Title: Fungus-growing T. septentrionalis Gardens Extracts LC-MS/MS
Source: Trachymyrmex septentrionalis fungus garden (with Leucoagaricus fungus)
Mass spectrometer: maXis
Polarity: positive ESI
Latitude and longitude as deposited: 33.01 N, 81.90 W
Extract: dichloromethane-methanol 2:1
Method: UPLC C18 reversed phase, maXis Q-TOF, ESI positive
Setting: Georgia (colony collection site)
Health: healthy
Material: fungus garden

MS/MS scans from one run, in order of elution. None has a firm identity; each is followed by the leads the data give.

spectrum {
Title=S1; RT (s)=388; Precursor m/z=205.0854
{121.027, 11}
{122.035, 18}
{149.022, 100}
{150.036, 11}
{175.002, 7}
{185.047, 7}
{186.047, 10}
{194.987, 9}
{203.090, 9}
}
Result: Likely formula C12H12O3 ([M+H]+, ion C12H13O3+).
Fragment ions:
  149.022: C8H5O3+ loss of C4H8
Chance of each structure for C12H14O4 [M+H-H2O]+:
  Diethyl phthalate, CCOC(=O)c1ccccc1C(=O)OCC (0.18)
  none of these (0.82)

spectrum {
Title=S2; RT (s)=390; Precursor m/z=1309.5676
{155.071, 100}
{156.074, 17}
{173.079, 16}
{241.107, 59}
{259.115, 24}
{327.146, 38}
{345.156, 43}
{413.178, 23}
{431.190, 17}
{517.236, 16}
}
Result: Ion formula probably C60H93O31+.
Fragment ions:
  155.071: C8H11O3+
  241.107: C12H17O5+
  327.146: C16H23O7+
  345.156: C16H25O8+
  413.178: C27H25O4+
  431.190: C20H31O10+
  517.236: C35H33O4+
Chance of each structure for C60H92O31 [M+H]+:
  CC(O)CC(=O)OC(C)CC(=O)OC(C)CC(=O)OC(C)CC(=O)OC(C)CC(=O)OC(C)CC(=O)OC(C)CC(=O)OC(C)CC(=O)OC(C)CC(=O)OC(C)CC(=O)OC(C)CC(=O)OC(C)CC(=O)OC(C)CC(=O)OC(C)CC(=O)OC(C)CC(=O)O (in silico) (0.18)
  none of these (0.82)

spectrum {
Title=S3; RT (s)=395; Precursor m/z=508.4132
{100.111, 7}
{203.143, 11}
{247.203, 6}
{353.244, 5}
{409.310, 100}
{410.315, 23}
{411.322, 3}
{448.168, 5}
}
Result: Ion formula probably C34H54NO2+.
Fragment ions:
  203.143: C14H19O+
  409.310: C28H41O2+ loss of C6H13N

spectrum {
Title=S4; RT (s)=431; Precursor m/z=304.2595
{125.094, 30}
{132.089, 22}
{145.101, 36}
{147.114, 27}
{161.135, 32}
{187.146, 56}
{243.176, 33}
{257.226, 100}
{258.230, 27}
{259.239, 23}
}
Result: The ion is C18H35NNaO+. This ion alone may not settle the call.

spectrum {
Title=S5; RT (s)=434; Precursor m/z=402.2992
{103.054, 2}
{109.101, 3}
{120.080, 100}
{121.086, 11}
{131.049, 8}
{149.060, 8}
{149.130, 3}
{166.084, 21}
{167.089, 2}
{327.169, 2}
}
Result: Tentatively the lipid FA 16:1 amide of phenylalanine (C25H39NO3, [M+H]+).
Fragment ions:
  120.080: C8H10N+
  131.049: C9H7O+
  149.060: C9H9O2+

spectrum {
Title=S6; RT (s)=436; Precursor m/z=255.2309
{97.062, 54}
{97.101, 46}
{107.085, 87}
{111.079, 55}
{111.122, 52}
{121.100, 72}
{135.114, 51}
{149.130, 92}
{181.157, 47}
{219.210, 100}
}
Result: The ion is C16H31O2+. Much of the strong signal is not assigned to this ion.

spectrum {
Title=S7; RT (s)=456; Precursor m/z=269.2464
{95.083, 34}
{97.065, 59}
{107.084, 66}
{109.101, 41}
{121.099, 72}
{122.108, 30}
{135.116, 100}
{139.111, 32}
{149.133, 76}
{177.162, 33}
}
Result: The ion is C17H33O2+.

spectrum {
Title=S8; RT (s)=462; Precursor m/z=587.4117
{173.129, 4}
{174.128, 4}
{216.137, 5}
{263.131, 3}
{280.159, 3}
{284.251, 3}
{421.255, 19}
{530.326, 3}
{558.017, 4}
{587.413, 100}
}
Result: Fragments with one fitting formula: 174.128 C12H16N+. No confident formula. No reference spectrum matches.
